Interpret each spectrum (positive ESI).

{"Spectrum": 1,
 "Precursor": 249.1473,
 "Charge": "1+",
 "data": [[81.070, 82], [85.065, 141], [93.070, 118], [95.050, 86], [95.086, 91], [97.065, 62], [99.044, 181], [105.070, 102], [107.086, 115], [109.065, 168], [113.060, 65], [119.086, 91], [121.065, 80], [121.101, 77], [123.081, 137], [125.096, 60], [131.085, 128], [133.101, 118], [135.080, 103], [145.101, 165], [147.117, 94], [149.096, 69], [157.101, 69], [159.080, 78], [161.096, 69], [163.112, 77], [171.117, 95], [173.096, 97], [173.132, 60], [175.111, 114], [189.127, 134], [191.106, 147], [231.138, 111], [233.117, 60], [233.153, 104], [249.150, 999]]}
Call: Ion formula C15H21O3+; adduct and structure open. A better scan would help confirm this. Confidence 0.91. tR 187 s.
Fragment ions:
81.070 C6H9+ (loss of C9H12O3)
85.065 C5H9O+ (loss of C10H12O2)
93.070 C7H9+ (loss of C8H12O3)
95.050 C6H7O+ (loss of C9H14O2)
95.086 C7H11+ (loss of C8H10O3)
97.065 C6H9O+ (loss of C9H12O2)
99.044 C5H7O2+ (loss of C10H14O)
105.070 C8H9+ (loss of C7H12O3)
107.086 C8H11+ (loss of C7H10O3)
109.065 C7H9O+ (loss of C8H12O2)
113.060 C6H9O2+ (loss of C9H12O)
119.086 C9H11+ (loss of C6H10O3)
121.065 C8H9O+ (loss of C7H12O2)
131.085 C10H11+ (loss of C5H10O3)
145.101 C11H13+ (loss of C4H8O3)
147.117 C11H15+ (loss of C4H6O3)
157.101 C12H13+ (loss of C3H8O3)
159.080 C11H11O+ (loss of C4H10O2)
161.096 C11H13O+ (loss of C4H8O2)
163.112 C11H15O+ (loss of C4H6O2)
171.117 C13H15+ (loss of C2H6O3)
173.096 C12H13O+ (loss of C3H8O2)
173.132 C13H17+ (loss of C2H4O3)
175.111 C12H15O+ (loss of C3H6O2)
189.127 C13H17O+ (loss of C2H4O2)
191.106 C12H15O2+ (loss of C3H6O)
231.138 C15H19O2+ (loss of H2O)
233.117 C14H17O3+ (loss of CH4)
249.150 C15H21O3+ precursor

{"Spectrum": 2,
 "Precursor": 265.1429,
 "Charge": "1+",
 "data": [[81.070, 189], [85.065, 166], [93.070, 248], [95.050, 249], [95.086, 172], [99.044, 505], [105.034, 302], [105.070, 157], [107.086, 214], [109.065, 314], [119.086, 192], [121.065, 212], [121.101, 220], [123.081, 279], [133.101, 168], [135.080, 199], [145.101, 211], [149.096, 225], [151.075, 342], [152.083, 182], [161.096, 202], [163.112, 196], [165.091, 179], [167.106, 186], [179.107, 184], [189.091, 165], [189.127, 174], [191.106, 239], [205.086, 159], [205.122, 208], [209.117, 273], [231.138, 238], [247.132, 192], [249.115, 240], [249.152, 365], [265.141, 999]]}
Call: Neutral losses: H2O to 247.132, C2H4O2 to 205.122, C6H10O4 to 119.086. Low-mass fragments fit 145.101 C11H13+, 121.065 C8H9O+, 119.086 C9H11+, 109.065 C7H9O+, 107.086 C8H11+, 105.070 C8H9+, 99.044 C5H7O2+, 95.086 C7H11+, 95.050 C6H7O+, 93.070 C7H9+, 85.065 C5H9O+, 81.070 C6H9+. tR 187 s.

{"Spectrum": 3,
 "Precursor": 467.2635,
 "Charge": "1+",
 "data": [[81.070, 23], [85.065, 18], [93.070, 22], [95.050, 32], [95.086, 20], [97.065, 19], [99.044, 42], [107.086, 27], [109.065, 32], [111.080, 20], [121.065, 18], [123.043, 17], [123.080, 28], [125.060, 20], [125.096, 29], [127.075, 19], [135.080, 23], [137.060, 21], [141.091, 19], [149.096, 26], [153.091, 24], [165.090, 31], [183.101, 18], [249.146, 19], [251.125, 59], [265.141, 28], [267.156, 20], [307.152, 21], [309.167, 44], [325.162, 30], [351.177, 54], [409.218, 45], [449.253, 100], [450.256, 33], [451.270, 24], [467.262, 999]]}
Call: C23H40NaO8+; most likely C23H40O8 as [M+Na]+. No structure assigned. A better scan would help confirm this. Confidence 0.71. tR 188 s.
Fragment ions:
81.070 C6H9+
85.065 C5H9O+
93.070 C7H9+
95.050 C6H7O+
95.086 C7H11+
97.065 C6H9O+
99.044 C5H7O2+
107.086 C8H11+
109.065 C7H9O+
111.080 C7H11O+
121.065 C8H9O+
125.060 C7H9O2+
127.075 C7H11O2+
137.060 C8H9O2+
141.091 C8H13O2+
165.090 C10H13O2+
183.101 C10H15O3+
249.146 C13H22NaO3+
251.125 C12H20NaO4+
265.141 C13H22NaO4+
267.156 C13H24NaO4+
307.152 C15H24NaO5+ (loss of C8H16O3)
309.167 C15H26NaO5+ (loss of C8H14O3)
325.162 C15H26NaO6+ (loss of C8H14O2)
351.177 C17H28NaO6+ (loss of C6H12O2)
409.218 C20H34NaO7+ (loss of C3H6O)
449.253 C23H38NaO7+ (loss of H2O)
467.262 C23H40NaO8+ precursor

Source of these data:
Listed for the study as a whole: Homo sapiens, environmental samples
Mass spectrometer: Orbitrap (Q-Exactive)
Preparation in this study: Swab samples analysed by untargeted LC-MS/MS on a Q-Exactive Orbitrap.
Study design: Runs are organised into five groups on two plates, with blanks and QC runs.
Material: swab
